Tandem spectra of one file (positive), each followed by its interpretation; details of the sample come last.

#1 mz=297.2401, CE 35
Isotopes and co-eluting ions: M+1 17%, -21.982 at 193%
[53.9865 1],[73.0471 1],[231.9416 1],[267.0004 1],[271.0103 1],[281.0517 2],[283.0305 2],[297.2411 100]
Ion formula C16H34NaO3+; adduct and structure open. Another ion of the same compound would help confirm this. It comes off at 750 s.

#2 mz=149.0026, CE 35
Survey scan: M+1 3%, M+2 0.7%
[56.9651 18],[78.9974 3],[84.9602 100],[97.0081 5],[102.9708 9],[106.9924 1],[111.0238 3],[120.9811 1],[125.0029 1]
Reads as calcium adduct ion (CaC5H5N2O+). It comes off at 751 s.

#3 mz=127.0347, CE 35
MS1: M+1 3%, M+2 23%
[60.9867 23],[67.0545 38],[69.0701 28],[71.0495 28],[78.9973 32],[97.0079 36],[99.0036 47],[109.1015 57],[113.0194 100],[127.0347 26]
Precursor loses C2H4 to 99.0036. Fragments with one fitting formula: 67.0545 C5H7+. It comes off at 749 s.

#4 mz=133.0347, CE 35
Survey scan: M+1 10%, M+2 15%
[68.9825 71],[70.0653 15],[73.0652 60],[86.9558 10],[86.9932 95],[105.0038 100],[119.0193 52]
Reads as magnesium adduct ion (MgC3H9O4+). It comes off at 748 s.

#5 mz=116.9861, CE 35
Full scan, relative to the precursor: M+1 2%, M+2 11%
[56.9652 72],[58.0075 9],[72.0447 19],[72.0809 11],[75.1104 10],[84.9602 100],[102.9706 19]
Likely inorganic or metal-containing ion. It comes off at 753 s.

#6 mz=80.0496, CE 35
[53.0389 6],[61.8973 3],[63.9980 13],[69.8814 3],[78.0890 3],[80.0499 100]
Best ion formula, uncertain: C5H6N+. It comes off at 754 s.

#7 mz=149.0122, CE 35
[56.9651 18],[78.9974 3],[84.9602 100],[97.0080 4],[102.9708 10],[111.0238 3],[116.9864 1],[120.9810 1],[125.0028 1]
Reads as calcium adduct ion (CaC3H9O4+). The spectrum may be mixed. It comes off at 750 s.

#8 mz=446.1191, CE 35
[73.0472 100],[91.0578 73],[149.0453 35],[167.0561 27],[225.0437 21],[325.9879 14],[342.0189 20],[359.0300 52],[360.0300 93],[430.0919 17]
Likely siloxane background ion. It comes off at 752 s.

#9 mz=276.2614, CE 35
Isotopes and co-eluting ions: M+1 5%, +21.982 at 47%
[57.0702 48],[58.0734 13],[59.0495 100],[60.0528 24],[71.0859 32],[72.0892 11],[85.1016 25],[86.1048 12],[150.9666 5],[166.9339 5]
Likely formula C16H34O3 ([M+H]+, ion C16H35O3+). The selected precursor is its M+1 isotope peak. It comes off at 750 s.

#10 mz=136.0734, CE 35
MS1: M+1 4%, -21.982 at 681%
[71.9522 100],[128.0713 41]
Ion formula C6H11NNaO+; adduct and structure open. Another ion of the same compound would help confirm this. It comes off at 745 s.

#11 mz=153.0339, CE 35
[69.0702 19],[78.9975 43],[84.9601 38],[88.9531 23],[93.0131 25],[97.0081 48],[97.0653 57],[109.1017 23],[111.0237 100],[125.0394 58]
Precursor loses CO to 125.0394, C2H2O to 111.0237. The spectrum may be mixed. It comes off at 749 s.

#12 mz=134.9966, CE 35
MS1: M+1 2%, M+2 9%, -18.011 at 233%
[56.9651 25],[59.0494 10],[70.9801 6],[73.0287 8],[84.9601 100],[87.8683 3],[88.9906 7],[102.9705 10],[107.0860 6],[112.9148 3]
Likely metal adduct ion. It comes off at 750 s.

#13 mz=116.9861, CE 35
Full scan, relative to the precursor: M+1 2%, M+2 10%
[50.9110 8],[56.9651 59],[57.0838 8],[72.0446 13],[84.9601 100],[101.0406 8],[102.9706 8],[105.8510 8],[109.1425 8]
Likely inorganic or metal-containing ion. It comes off at 748 s.

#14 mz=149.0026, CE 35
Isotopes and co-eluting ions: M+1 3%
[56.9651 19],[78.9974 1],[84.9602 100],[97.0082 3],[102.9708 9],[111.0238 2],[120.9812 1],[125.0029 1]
Reads as calcium adduct ion (CaC5H5N2O+). It comes off at 746 s.

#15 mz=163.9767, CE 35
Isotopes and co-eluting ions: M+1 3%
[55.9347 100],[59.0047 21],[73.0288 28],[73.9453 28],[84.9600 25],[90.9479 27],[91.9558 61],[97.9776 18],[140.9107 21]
Likely inorganic or metal-containing ion. It comes off at 748 s.

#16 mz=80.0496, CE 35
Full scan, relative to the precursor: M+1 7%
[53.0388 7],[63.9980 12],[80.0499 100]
Best ion formula, uncertain: C5H6N+. It comes off at 749 s.

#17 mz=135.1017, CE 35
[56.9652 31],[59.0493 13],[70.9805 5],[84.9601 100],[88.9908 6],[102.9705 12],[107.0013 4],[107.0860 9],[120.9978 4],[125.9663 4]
Best ion formula, uncertain: C6H15O3+. Much of the strong signal is not assigned to this ion. The spectrum may be mixed. It comes off at 749 s.

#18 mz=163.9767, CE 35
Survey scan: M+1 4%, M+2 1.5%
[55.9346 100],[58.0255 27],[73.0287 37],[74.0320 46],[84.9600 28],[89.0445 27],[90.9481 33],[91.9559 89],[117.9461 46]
Likely inorganic or metal-containing ion. It comes off at 754 s.

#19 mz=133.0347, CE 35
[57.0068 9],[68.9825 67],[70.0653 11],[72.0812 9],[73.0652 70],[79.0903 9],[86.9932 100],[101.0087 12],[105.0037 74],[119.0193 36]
Reads as magnesium adduct ion (MgC3H9O4+). The spectrum may be mixed. It comes off at 754 s.

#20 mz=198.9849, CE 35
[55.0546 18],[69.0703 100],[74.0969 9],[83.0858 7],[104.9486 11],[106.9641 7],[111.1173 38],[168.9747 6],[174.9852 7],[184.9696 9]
No annotation. The spectrum may be mixed. It comes off at 752 s.

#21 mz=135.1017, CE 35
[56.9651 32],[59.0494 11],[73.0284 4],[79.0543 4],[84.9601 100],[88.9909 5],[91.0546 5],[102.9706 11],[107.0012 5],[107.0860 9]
Best ion formula, uncertain: C6H15O3+. Much of the strong signal is not assigned to this ion. The spectrum may be mixed. It comes off at 754 s.

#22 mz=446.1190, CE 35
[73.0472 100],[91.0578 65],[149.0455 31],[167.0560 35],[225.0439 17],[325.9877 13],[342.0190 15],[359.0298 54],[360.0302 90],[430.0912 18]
Likely siloxane background ion. It comes off at 747 s.

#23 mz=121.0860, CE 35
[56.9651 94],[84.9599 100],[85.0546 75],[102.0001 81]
Likely formula C5H12O3 ([M+H]+, ion C5H13O3+). Much of the strong signal is not assigned to this ion. The spectrum may be mixed. It comes off at 754 s.

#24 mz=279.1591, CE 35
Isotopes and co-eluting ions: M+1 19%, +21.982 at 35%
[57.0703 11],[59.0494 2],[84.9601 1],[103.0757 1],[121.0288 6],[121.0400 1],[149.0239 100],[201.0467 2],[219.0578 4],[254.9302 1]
Likely Dibutyl phthalate, CCCCOC(=O)c1ccccc1C(=O)OCCCC or a close isomer (C16H22O4, [M+H]+). Class: Benzene and substituted derivatives. It comes off at 747 s.
Peak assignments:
  57.0703: C4H9+
  121.0288: C7H5O2+ (loss of C9H18O2)
  149.0239: C8H5O3+ (loss of C8H18O)
Chance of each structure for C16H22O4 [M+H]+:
  Dibutyl phthalate, CCCCOC(=O)c1ccccc1C(=O)OCCCC (82%)
  Diisobutyl phthalate, CC(C)COC(=O)c1ccccc1C(=O)OCC(C)C (6%)
  something else (12%)

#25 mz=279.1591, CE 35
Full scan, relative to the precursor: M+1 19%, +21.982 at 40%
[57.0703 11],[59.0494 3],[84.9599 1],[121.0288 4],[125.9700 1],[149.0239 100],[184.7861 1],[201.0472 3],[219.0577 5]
Likely Dibutyl phthalate, CCCCOC(=O)c1ccccc1C(=O)OCCCC or a close isomer (C16H22O4, [M+H]+). Class: Benzene and substituted derivatives. It comes off at 752 s.
Peak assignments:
  57.0703: C4H9+
  149.0239: C8H5O3+ (loss of C8H18O)
Chance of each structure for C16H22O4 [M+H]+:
  Dibutyl phthalate, CCCCOC(=O)c1ccccc1C(=O)OCCCC (82%)
  Diisobutyl phthalate, CC(C)COC(=O)c1ccccc1C(=O)OCC(C)C (6%)
  something else (12%)

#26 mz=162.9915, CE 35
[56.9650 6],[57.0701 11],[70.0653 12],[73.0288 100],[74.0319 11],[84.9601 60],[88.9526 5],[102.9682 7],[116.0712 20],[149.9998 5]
No confident match or formula. The spectrum may be mixed. It comes off at 746 s.

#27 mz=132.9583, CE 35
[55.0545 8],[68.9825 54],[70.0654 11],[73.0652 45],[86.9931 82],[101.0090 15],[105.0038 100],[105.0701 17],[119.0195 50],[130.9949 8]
No confident match or formula. The spectrum may be mixed. It comes off at 747 s.

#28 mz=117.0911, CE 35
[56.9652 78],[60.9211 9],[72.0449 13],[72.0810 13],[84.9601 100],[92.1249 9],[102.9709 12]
Likely formula C6H12O2 ([M+H]+, ion C6H13O2+). Much of the strong signal is not assigned to this ion. The spectrum may be mixed. It comes off at 747 s.

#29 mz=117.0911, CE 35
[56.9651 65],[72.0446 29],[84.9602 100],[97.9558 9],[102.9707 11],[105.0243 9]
Likely formula C6H12O2 ([M+H]+, ion C6H13O2+). Much of the strong signal is not assigned to this ion. The spectrum may be mixed. It comes off at 753 s.

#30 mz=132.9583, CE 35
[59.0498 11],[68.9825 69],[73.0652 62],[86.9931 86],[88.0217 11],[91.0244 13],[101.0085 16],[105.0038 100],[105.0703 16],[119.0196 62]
Unknown. The spectrum may be mixed. It comes off at 752 s.

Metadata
Species: Vibrio cholerae
MS platform: Thermo Fusion Orbitrap
Sample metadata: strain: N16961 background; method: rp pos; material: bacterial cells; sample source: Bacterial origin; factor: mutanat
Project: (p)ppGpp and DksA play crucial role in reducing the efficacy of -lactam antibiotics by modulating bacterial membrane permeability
